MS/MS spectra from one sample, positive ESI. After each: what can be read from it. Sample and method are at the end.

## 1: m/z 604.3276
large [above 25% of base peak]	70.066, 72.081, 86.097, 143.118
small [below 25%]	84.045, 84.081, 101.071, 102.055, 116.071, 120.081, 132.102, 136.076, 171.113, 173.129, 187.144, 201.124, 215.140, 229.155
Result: Small ions: 116.071 C5H10NO2+, 102.055 C4H8NO2+, 101.071 C4H9N2O+, 86.097 C5H12N+, 84.081 C5H10N+, 84.045 C4H6NO+, 72.081 C4H10N+, 70.066 C4H8N+. Often a marker: 86.097 (leucine or isoleucine immonium), 84.045 (glutamate or glutamine fragment), 70.066 (proline immonium); isomers are possible. RT = 2.3 min

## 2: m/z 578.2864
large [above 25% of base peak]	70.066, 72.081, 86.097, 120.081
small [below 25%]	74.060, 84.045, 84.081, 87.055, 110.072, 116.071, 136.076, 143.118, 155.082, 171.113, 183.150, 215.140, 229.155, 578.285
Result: Small ions: 116.071 C5H10NO2+, 87.055 C3H7N2O+, 86.097 C5H12N+, 84.081 C5H10N+, 84.045 C4H6NO+, 74.060 C3H8NO+, 72.081 C4H10N+, 70.066 C4H8N+. Often a marker: 86.097 (leucine or isoleucine immonium), 70.066 (proline immonium); isomers are possible. RT = 2.3 min

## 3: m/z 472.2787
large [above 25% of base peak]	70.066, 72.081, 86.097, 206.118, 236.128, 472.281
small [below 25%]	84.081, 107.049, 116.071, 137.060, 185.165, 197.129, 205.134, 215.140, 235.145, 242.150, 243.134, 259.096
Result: Small ions: 116.071 C5H10NO2+, 86.097 C5H12N+, 84.081 C5H10N+, 72.081 C4H10N+, 70.066 C4H8N+. Often a marker: 86.097 (leucine or isoleucine immonium), 84.081 (lysine or pipecolate immonium), 70.066 (proline immonium); isomers are possible. Ranked ion formulas (unconfirmed): C26H38N3O5+ 0.19. RT = 2.3 min

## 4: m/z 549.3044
large [above 25% of base peak]	70.066 [C4H8N+], 72.081 [C4H10N+], 86.097 [C5H12N+], 120.081, 234.124 [C12H16N3O2+], 262.119 [C13H16N3O3+], 361.188 [C18H25N4O4+]
small [below 25%]	84.045 [C4H6NO+], 84.081 [C5H10N+], 110.071 [C5H8N3+], 116.071 [C5H10NO2+], 130.065 [C9H8N+], 136.076 [C8H10NO+], 143.118 [C7H15N2O+], 159.092 [C10H11N2+], 199.144 [C10H19N2O2+], 201.124 [C9H17N2O3+], 215.139 [C10H19N2O3+]
Result: C26H41N6O7+; most likely C26H40N6O7 as [M+H]+. No structure assigned. This scan alone may not settle the call. RT = 2.4 min.
Ranked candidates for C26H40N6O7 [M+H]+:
- 0.18 CC(NC(=O)C(NC(=O)C(NC(=O)C(Cc1ccccc1)NC(=O)C(N)CC(N)=O)C(C)C)C(C)C)C(=O)O (in silico)
- 0.82 not listed

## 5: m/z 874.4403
large [above 25% of base peak]	70.066 [C4H8N+], 72.081 [C4H10N+], 86.097 [C5H12N+], 186.124 [C8H16N3O2+], 214.119 [C9H16N3O3+], 263.139 [C14H19N2O3+]
small [below 25%]	84.045 [C4H6NO+], 84.081 [C5H10N+], 101.071 [C4H9N2O+], 116.071 [C5H10NO2+], 120.081, 129.103 [C6H13N2O+], 136.076 [C8H10NO+], 172.072 [C6H10N3O3+], 215.140 [C10H19N2O3+], 229.155 [C11H21N2O3+], 300.131, 313.187
Result: Best ion formula, uncertain: C39H60N11O12+. RT = 2.4 min

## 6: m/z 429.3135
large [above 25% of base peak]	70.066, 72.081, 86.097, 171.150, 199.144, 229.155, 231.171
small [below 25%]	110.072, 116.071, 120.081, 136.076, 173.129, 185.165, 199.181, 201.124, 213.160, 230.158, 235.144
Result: Small ions: 116.071 C5H10NO2+, 86.097 C5H12N+, 72.081 C4H10N+, 70.066 C4H8N+. Often a marker: 86.097 (leucine or isoleucine immonium), 70.066 (proline immonium); isomers are possible. Ranked ion formulas (unconfirmed): C26H41N2O3+ 0.13. RT = 2.4 min

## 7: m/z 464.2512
large [above 25% of base peak]	70.066 [C4H8N+], 86.097 [C5H12N+], 120.081
small [below 25%]	72.081 [C4H10N+], 84.081 [C5H10N+], 116.071 [C5H10NO2+], 136.076 [C8H10NO+], 141.066 [C6H9N2O2+], 143.118 [C7H15N2O+], 159.077, 166.087 [C9H12NO2+], 171.113 [C8H15N2O2+], 173.129 [C8H17N2O2+], 187.072 [C7H11N2O4+], 200.140, 201.124 [C9H17N2O3+], 229.155 [C11H21N2O3+], 279.170 [C15H23N2O3+]
Result: Best ion formula, uncertain: C22H34N5O6+. This spectrum alone may not be enough to confirm it. RT = 2.4 min.
Ranked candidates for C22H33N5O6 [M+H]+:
- 0.39 NCC(=O)N1CCCC1C(=O)N1CCCC1C(=O)N1CCCC1C(=O)N1CCCC1C(=O)O
- 0.61 not listed

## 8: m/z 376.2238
large [above 25% of base peak]	70.066 [C4H8N+], 86.097 [C5H12N+], 217.137, 263.139 [C14H19N2O3+]
small [below 25%]	56.050 [C3H6N+], 104.053, 116.071 [C5H10NO2+], 120.081, 169.134 [C9H17N2O+], 172.116, 183.150 [C10H19N2O+], 188.071 [C11H10NO2+], 211.145 [C11H19N2O2+], 218.141, 230.139 [C11H20NO4+], 245.132 [C19H17+], 264.143, 376.224 [C20H30N3O4+ precursor]
Result: C20H30N3O4+; most likely C20H29N3O4 as [M+H]+. No structure assigned. RT = 2.5 min

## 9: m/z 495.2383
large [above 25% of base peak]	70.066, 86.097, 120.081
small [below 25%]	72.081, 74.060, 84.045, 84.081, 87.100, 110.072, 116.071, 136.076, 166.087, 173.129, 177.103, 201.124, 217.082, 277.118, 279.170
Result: Small ions: 116.071 C5H10NO2+, 86.097 C5H12N+, 84.081 C5H10N+, 84.045 C4H6NO+, 74.060 C3H8NO+, 72.081 C4H10N+, 70.066 C4H8N+. Often a marker: 86.097 (leucine or isoleucine immonium), 70.066 (proline immonium); isomers are possible. RT = 2.5 min

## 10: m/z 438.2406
large [above 25% of base peak]	70.066 [C4H8N+], 72.081 [C4H10N+], 86.097 [C5H12N+], 120.081, 147.044 [C9H7O2+], 204.102 [C12H14NO2+], 292.202 [C16H26N3O2+], 438.235 [C25H32N3O4+ precursor]
small [below 25%]	74.060 [C3H8NO+], 84.081 [C5H10N+], 116.071 [C5H10NO2+], 136.076 [C8H10NO+], 166.087 [C9H12NO2+], 183.150 [C10H19N2O+], 211.145 [C11H19N2O2+], 229.155 [C11H21N2O3+], 275.175 [C16H23N2O2+], 324.190 [C16H26N3O4+]
Result: Tentatively Dicoumaroyl Spermidine, O=C(C=Cc1ccc(O)cc1)NCCCCNCCCNC(=O)C=Cc1ccc(O)cc1 (C25H31N3O4, [M+H]+). RT = 2.5 min.
Ranked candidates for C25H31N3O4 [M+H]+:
- 0.65 Dicoumaroyl Spermidine, O=C(C=Cc1ccc(O)cc1)NCCCCNCCCNC(=O)C=Cc1ccc(O)cc1
- 0.05 O=C1CC(c2ccc(O)cc2)NCCCN(C(=O)C=Cc2ccc(O)cc2)CCCCN1
- 0.03 NCCCNCCCCN(C(=O)C=Cc1ccc(O)cc1)C(=O)C=Cc1ccc(O)cc1
- 0.27 not listed

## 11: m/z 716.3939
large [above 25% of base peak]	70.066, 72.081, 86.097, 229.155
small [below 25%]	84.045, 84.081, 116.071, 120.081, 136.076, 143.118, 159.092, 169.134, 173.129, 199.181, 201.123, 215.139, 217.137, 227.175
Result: Small ions: 169.134 C9H17N2O+, 159.092 C10H11N2+, 116.071 C5H10NO2+, 86.097 C5H12N+, 84.081 C5H10N+, 84.045 C4H6NO+, 72.081 C4H10N+, 70.066 C4H8N+. Often a marker: 86.097 (leucine or isoleucine immonium), 70.066 (proline immonium); isomers are possible. RT = 2.5 min

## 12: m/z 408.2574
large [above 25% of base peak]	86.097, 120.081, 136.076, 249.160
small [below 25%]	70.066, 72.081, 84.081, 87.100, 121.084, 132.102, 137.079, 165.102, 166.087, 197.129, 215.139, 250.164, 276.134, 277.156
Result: Small ions: 86.097 C5H12N+, 84.081 C5H10N+, 72.081 C4H10N+, 70.066 C4H8N+. Often a marker: 86.097 (leucine or isoleucine immonium), 70.066 (proline immonium); isomers are possible. RT = 2.5 min

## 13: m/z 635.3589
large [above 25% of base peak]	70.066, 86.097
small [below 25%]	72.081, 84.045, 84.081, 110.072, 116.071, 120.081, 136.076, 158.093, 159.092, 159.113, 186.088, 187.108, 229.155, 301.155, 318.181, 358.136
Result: Small ions: 159.092 C10H11N2+, 116.071 C5H10NO2+, 86.097 C5H12N+, 84.081 C5H10N+, 84.045 C4H6NO+, 72.081 C4H10N+, 70.066 C4H8N+. Often a marker: 159.092 (tryptophan immonium), 86.097 (leucine or isoleucine immonium), 70.066 (proline immonium); isomers are possible. RT = 2.5 min

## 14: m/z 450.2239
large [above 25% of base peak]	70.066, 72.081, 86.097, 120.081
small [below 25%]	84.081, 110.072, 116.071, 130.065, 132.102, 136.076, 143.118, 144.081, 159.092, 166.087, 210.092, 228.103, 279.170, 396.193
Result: Small ions: 159.092 C10H11N2+, 144.081 C10H10N+, 130.065 C9H8N+, 116.071 C5H10NO2+, 86.097 C5H12N+, 84.081 C5H10N+, 72.081 C4H10N+, 70.066 C4H8N+. Often a marker: 86.097 (leucine or isoleucine immonium), 84.081 (lysine or pipecolate immonium), 70.066 (proline immonium); isomers are possible. Ranked ion formulas (unconfirmed): C22H32N3O7+ 0.33. RT = 2.5 min

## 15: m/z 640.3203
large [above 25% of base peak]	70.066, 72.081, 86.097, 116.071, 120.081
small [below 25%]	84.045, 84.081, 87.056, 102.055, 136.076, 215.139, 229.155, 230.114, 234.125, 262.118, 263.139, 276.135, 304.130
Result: Small ions: 136.076 C8H10NO+, 116.071 C5H10NO2+, 102.055 C4H8NO2+, 87.056 C3H7N2O+, 86.097 C5H12N+, 84.081 C5H10N+, 84.045 C4H6NO+, 72.081 C4H10N+, 70.066 C4H8N+. Often a marker: 136.076 (tyrosine immonium), 86.097 (leucine or isoleucine immonium), 84.081 (lysine or pipecolate immonium); isomers are possible. RT = 2.5 min

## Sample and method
Source: Mus musculus
MS platform: QExactive
Preparation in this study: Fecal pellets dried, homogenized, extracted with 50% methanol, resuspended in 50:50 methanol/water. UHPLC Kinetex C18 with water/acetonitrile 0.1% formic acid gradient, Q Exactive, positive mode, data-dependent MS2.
Run details: strain: DBA/2J; material: feces; time: 2 weeks
Project: Mouse Paroxetine administration
MassIVE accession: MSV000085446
